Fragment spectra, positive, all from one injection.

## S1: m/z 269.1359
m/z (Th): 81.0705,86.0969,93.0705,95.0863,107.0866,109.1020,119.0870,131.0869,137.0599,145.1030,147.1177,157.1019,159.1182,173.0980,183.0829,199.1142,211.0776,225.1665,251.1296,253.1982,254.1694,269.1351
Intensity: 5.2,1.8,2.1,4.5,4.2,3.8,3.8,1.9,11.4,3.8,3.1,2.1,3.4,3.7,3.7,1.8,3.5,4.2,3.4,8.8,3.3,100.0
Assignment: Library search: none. No formula scored well. Small ions: 157.1019 C12H13+, 109.1020 C8H13+, 107.0866 C8H11+, 95.0863 C7H11+, 93.0705 C7H9+, 86.0969 C5H12N+, 81.0705 C6H9+. Retention 2.9 min.

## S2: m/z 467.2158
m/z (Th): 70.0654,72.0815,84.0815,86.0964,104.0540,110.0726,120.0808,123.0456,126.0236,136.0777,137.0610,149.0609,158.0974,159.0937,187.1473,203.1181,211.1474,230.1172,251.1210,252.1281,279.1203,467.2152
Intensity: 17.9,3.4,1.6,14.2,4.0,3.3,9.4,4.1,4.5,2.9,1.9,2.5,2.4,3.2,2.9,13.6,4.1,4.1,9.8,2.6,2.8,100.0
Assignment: Tentatively JBIR-94, COc1cc(CCC(=O)NCCCCNC(=O)CCc2ccc(O)c(OC)c2)ccc1O (C24H32N2O6, [M+Na]+). This ion alone may not settle the call. Retention 2.9 min.
Peak assignments: 70.0654: C4H8N+ | 72.0815: C4H10N+ | 84.0815: C5H10N+ | 86.0964: C5H12N+ | 120.0808: C8H10N+ | 158.0974: C11H12N+ | 187.1473: C14H19+ | 203.1181: C12H15N2O+ | 211.1474: C16H19+ | 230.1172: C14H16NO2+ | 279.1203: C13H20NaO5+ | 467.2152: precursor

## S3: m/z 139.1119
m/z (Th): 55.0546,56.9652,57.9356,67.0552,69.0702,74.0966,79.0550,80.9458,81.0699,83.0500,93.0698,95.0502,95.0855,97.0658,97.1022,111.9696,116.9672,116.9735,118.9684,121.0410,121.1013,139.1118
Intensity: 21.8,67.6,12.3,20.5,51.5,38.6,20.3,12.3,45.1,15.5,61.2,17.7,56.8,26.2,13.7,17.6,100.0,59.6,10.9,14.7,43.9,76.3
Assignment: C9H15O+; most likely C9H14O as [M+H]+. No structure assigned. Retention 2.9 min.
Possible structures for C9H14O [M+H]+ (probability): Trans,cis-2,6-Nonadienal, CCC=CCCC=CC=O, p=6% | 2-prop-2-enylcyclohexan-1-one, C=CCC1CCCCC1=O, p=4% | other, p=90%
Peak assignments: 55.0546: C4H7+ | 67.0552: C5H7+ | 69.0702: C5H9+ | 79.0550: C6H7+ | 81.0699: C6H9+ | 83.0500: C5H7O+ | 93.0698: C7H9+ | 95.0502: C6H7O+ | 95.0855: C7H11+ | 97.0658: C6H9O+ | 97.1022: C7H13+ | 121.1013: C9H13+ | 139.1118: precursor

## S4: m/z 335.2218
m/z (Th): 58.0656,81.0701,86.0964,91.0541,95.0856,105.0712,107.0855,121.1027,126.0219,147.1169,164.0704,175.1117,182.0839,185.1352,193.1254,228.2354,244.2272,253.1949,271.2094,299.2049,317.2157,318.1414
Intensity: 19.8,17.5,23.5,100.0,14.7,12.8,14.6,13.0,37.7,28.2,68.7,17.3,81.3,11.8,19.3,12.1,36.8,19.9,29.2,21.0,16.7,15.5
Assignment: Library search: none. No formula scored well. Small ions: 147.1169 C11H15+, 107.0855 C8H11+, 95.0856 C7H11+, 91.0541 C7H7+, 86.0964 C5H12N+, 81.0701 C6H9+, 58.0656 C3H8N+. Retention 2.9 min.

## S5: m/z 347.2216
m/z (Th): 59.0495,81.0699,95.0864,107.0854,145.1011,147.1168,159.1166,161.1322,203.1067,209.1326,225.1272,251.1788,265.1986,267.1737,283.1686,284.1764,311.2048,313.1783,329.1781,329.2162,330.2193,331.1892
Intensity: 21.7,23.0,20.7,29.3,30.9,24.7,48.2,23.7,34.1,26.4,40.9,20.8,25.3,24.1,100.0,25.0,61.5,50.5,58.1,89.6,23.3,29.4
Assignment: C21H31O4+; most likely C21H30O4 as [M+H]+. No structure assigned. Retention 2.9 min.
Peak assignments: 59.0495: C3H7O+ | 81.0699: C6H9+ | 95.0864: C7H11+ | 107.0854: C8H11+ | 145.1011: C11H13+ | 147.1168: C11H15+ | 159.1166: C12H15+ | 161.1322: C12H17+ | 203.1067: C13H15O2+ | 251.1788: C19H23+ | 267.1737: C19H23O+ | 283.1686: C19H23O2+ | 284.1764: C19H24O2+• | 313.1783: C20H25O3+ | 331.1892: C20H27O4+

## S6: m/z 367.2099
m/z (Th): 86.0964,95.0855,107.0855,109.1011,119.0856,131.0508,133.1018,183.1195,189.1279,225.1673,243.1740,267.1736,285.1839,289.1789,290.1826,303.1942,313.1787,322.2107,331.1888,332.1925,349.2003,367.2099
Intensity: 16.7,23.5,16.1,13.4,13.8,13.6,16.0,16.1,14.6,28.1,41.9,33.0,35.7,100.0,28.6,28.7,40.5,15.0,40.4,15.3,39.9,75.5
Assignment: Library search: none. No formula scored well. Precursor loses H2O to 349.2003, 2 H2O to 331.1888, 3 H2O to 313.1787, CH2O2 + H2O to 303.1942. Small ions: 133.1018 C10H13+, 119.0856 C9H11+, 109.1011 C8H13+, 107.0855 C8H11+, 95.0855 C7H11+, 86.0964 C5H12N+. Retention 2.9 min.

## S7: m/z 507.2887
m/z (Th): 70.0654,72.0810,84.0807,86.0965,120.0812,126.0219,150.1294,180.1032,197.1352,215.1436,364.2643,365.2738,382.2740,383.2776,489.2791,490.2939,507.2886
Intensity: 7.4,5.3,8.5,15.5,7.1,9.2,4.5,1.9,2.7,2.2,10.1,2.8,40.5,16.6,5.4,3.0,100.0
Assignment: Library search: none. No formula scored well. Precursor loses H2O to 489.2791. Small ions: 120.0812 C8H10N+, 86.0965 C5H12N+, 84.0807 C5H10N+, 72.0810 C4H10N+, 70.0654 C4H8N+. Retention 2.9 min.

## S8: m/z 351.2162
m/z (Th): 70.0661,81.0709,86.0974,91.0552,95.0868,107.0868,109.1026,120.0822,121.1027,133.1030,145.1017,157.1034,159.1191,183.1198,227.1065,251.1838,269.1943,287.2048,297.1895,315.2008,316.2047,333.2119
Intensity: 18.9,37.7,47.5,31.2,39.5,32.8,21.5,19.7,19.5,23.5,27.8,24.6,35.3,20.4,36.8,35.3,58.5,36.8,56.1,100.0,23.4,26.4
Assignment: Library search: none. No formula scored well. Small ions: 145.1017 C11H13+, 91.0552 C7H7+, 86.0974 C5H12N+, 81.0709 C6H9+, 70.0661 C4H8N+. Retention 2.9 min.

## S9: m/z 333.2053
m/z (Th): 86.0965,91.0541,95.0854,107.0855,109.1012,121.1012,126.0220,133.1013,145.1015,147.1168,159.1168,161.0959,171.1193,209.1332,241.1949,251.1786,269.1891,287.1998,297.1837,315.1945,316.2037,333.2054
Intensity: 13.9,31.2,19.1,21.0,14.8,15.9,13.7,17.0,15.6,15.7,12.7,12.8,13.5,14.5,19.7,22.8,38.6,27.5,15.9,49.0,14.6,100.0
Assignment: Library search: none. No formula scored well. Precursor loses H2O to 315.1945, 2 H2O to 297.1837, CH2O2 to 287.1998, CH2O2 + H2O to 269.1891. Small ions: 159.1168 C12H15+, 147.1168 C11H15+, 145.1015 C11H13+, 133.1013 C10H13+, 121.1012 C9H13+, 109.1012 C8H13+, 107.0855 C8H11+, 95.0854 C7H11+, 91.0541 C7H7+, 86.0965 C5H12N+. Retention 2.9 min.

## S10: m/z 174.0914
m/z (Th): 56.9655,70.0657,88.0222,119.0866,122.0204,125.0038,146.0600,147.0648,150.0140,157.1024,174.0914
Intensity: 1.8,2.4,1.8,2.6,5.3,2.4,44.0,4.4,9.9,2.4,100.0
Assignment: Tentative composition C11H12NO+. A better scan would help confirm this. Retention 3.0 min.
Peak assignments: 70.0657: C4H8N+ | 146.0600: C9H8NO+ | 174.0914: precursor

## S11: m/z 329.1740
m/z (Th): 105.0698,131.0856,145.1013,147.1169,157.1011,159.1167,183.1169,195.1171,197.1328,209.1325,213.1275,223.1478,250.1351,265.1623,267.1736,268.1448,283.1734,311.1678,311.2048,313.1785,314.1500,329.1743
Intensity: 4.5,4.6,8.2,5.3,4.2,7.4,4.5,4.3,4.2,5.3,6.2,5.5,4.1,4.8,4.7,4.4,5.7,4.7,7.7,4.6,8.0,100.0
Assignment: Tentative composition C20H25O4+. A better scan would help confirm this. Retention 3.0 min.
Possible structures for C20H24O4 [M+H]+ (probability): Crocetin, CC(C=CC=C(C)C(=O)O)=CC=CC=C(C)C=CC=C(C)C(=O)O, p=19% | other, p=81%
Peak assignments: 105.0698: C8H9+ | 131.0856: C10H11+ | 145.1013: C11H13+ | 147.1169: C11H15+ | 157.1011: C12H13+ | 159.1167: C12H15+ | 183.1169: C14H15+ | 195.1171: C15H15+ | 197.1328: C15H17+ | 209.1325: C16H17+ | 213.1275: C15H17O+ | 223.1478: C17H19+ | 250.1351: C18H18O+• | 267.1736: C19H23O+ | 268.1448: C18H20O2+• | 314.1500: C19H22O4+• | 329.1743: precursor

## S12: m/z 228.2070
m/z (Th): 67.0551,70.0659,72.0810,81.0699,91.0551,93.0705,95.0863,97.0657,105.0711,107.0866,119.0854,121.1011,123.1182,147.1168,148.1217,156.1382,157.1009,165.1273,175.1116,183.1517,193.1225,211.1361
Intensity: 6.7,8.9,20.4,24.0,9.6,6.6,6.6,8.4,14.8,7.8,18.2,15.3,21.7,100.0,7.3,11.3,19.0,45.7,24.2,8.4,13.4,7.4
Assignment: Tentative composition C12H26N3O+. The call may need more than this one scan. Retention 3.0 min.

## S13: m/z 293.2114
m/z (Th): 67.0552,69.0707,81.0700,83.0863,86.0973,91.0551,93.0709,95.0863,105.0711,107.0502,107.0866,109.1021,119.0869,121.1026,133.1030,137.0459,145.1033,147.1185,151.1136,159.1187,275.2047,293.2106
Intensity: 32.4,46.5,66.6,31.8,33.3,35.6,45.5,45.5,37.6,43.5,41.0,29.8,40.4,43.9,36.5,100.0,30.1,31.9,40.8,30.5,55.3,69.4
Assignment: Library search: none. No formula scored well. Small ions: 109.1021 C8H13+, 107.0502 C7H7O+, 95.0863 C7H11+, 93.0709 C7H9+, 91.0551 C7H7+, 86.0973 C5H12N+, 83.0863 C6H11+, 81.0700 C6H9+, 69.0707 C5H9+, 67.0552 C5H7+. Retention 3.0 min.

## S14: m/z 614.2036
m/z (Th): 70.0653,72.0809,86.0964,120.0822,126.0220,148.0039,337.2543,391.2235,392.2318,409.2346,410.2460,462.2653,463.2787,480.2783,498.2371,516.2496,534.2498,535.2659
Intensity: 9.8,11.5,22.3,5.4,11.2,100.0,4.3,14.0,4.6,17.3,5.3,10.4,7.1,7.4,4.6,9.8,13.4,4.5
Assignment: C26H41NNaO10S2+; most likely C26H41NO10S2 as [M+Na]+. No structure assigned. Class: Steroids and steroid derivatives. This ion alone may not settle the call. Retention 3.0 min.
Peak assignments: 70.0653: C4H8N+ | 72.0809: C4H10N+ | 86.0964: C5H12N+ | 126.0220: C2H8NO3S+ | 409.2346: C24H34NaO4+ | 534.2498: C26H41NNaO7S+

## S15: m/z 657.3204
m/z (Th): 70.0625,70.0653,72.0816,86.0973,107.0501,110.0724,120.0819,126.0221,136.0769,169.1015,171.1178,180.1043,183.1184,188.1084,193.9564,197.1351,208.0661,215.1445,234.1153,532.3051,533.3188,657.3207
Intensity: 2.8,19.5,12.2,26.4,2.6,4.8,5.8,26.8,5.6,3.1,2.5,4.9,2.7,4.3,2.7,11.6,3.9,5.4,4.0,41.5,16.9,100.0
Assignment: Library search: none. No formula scored well. Small ions: 171.1178 C13H15+, 169.1015 C13H13+, 107.0501 C7H7O+, 86.0973 C5H12N+, 72.0816 C4H10N+, 70.0653 C4H8N+. Retention 3.0 min.

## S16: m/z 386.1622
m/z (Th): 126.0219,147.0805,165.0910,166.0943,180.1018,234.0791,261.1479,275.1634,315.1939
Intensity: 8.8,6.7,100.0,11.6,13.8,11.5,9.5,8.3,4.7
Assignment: Tentatively alpha-CEHC taurine, Cc1c(C)c2c(c(C)c1O)CCC(C)(CCC(=O)NCCS(=O)(=O)O)O2 (C18H27NO6S, [M+H]+). Class: Benzopyrans. Retention 3.0 min.
Possible structures for C18H27NO6S [M+H]+ (probability): alpha-CEHC taurine, Cc1c(C)c2c(c(C)c1O)CCC(C)(CCC(=O)NCCS(=O)(=O)O)O2, p=67% | other, p=33%
Peak assignments: 126.0219: C2H8NO3S+ | 147.0805: C10H11O+ | 165.0910: C10H13O2+ | 180.1018: C10H14NO2+ | 234.0791: C9H16NO4S+ | 261.1479: C16H21O3+ | 275.1634: C17H23O3+

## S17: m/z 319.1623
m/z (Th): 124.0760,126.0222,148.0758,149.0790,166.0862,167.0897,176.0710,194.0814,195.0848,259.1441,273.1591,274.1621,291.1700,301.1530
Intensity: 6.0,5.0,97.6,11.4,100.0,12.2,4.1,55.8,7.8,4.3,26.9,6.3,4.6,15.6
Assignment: Tentative composition C12H23N4O6+. May be an in-source fragment. Retention 3.0 min.
Peak assignments: 124.0760: C7H10NO+ | 148.0758: C9H10NO+ | 166.0862: C9H12NO2+ | 176.0710: C10H10NO2+ | 194.0814: C10H12NO3+

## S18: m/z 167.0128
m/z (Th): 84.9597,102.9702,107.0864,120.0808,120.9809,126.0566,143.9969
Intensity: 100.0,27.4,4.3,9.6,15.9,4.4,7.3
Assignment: Likely inorganic or metal-containing ion. Retention 3.0 min.

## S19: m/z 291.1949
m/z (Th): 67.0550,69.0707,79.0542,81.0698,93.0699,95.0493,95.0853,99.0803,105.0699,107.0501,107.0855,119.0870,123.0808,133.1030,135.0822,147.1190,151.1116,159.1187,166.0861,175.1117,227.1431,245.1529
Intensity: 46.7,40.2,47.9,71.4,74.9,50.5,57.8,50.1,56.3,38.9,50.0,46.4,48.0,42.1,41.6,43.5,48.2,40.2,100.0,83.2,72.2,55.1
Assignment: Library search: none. No formula scored well. Precursor loses C2H6O to 245.1529. Small ions: 123.0808 C8H11O+, 107.0855 C8H11+, 107.0501 C7H7O+, 105.0699 C8H9+, 95.0853 C7H11+, 93.0699 C7H9+, 81.0698 C6H9+, 79.0542 C6H7+, 69.0707 C5H9+, 67.0550 C5H7+. Retention 3.0 min.

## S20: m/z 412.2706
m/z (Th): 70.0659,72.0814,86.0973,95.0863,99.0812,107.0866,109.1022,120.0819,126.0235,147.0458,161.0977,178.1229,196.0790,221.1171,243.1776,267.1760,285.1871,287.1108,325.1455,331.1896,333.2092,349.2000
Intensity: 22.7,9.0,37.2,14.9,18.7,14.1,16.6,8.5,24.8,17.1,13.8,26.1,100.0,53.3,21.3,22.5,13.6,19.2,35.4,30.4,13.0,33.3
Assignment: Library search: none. No formula scored well. Small ions: 109.1022 C8H13+, 107.0866 C8H11+, 99.0812 C6H11O+, 95.0863 C7H11+, 86.0973 C5H12N+, 72.0814 C4H10N+, 70.0659 C4H8N+. Retention 3.1 min.

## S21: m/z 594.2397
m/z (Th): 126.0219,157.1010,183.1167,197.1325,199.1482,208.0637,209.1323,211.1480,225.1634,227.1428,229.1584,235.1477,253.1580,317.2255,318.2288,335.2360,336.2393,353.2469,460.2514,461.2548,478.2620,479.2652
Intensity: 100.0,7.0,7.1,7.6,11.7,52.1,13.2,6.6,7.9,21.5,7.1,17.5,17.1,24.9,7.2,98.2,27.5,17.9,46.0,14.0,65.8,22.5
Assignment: C26H44NO10S2+; most likely C26H43NO10S2 as [M+H]+. No structure assigned. Class: Steroids and steroid derivatives. Retention 3.1 min.
Peak assignments: 126.0219: C2H8NO3S+ | 157.1010: C12H13+ | 183.1167: C14H15+ | 197.1325: C15H17+ | 199.1482: C15H19+ | 208.0637: C7H14NO4S+ | 209.1323: C16H17+ | 211.1480: C16H19+ | 225.1634: C17H21+ | 227.1428: C16H19O+ | 229.1584: C16H21O+ | 235.1477: C18H19+ | 253.1580: C18H21O+ | 317.2255: C24H29+ | 335.2360: C24H31O+ | 353.2469: C24H33O2+ | 460.2514: C22H38NO9+ | 478.2620: C22H40NO10+

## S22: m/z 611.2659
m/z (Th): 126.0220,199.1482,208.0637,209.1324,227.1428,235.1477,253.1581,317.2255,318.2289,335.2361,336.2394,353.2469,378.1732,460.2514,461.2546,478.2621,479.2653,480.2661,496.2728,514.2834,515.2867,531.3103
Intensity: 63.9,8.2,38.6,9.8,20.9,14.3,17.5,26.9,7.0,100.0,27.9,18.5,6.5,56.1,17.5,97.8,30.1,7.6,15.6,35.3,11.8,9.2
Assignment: C26H47N2O10S2+; most likely C26H43NO10S2 as [M+NH4]+. No structure assigned. Class: Steroids and steroid derivatives. Retention 3.1 min.
Peak assignments: 126.0220: C2H8NO3S+ | 199.1482: C15H19+ | 208.0637: C7H14NO4S+ | 227.1428: C16H19O+ | 460.2514: C22H38NO9+ | 478.2621: C22H40NO10+ | 496.2728: C23H46NO6S2+ | 514.2834: C26H44NO7S+ | 531.3103: C26H47N2O7S+

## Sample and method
Source: Mus musculus
MS platform: Q-Exactive
Preparation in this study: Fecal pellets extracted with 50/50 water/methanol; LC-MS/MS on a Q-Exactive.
Sample: genotype: LDLR knockout; setting: In chamber; time: collection 5; dose: 8 weeks; medium: high-fat diet; latitude and longitude as deposited: 32.84 N, 117.26 W; material: feces; cage: 1; treatment: intermittent hypoxia (IHH); extract: 50/50 water/methanol
Title: Mouse Fecal Metabolites
MassIVE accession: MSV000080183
